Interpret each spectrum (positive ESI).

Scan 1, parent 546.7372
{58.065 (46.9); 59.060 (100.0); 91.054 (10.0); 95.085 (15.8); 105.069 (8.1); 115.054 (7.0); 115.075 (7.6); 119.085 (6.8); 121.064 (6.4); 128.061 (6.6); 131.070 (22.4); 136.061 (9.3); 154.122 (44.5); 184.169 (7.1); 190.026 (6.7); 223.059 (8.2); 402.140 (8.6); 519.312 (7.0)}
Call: Fragments with one fitting formula: 131.070 C6H11O3+. Retention time: 574 s.

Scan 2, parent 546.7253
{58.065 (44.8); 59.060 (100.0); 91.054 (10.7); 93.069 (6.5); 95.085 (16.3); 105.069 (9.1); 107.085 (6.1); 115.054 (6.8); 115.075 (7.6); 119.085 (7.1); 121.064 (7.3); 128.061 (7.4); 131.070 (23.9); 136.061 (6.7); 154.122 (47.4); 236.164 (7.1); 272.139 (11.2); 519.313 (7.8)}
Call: Fragments with one fitting formula: 131.070 C6H11O3+, 107.085 C8H11+. Retention time: 575 s.

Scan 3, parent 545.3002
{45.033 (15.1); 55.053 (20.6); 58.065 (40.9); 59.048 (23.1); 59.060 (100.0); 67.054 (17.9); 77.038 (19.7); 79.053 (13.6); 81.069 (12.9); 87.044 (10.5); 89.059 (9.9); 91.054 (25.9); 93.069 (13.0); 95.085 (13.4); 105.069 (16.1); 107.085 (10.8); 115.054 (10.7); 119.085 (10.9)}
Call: Fragments with one fitting formula: 91.054 C7H7+. Possible markers: 91.054 (benzyl or tropylium). Retention time: 575 s.

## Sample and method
Source given for the study: Water
Material: river water passive sampler extract
Method: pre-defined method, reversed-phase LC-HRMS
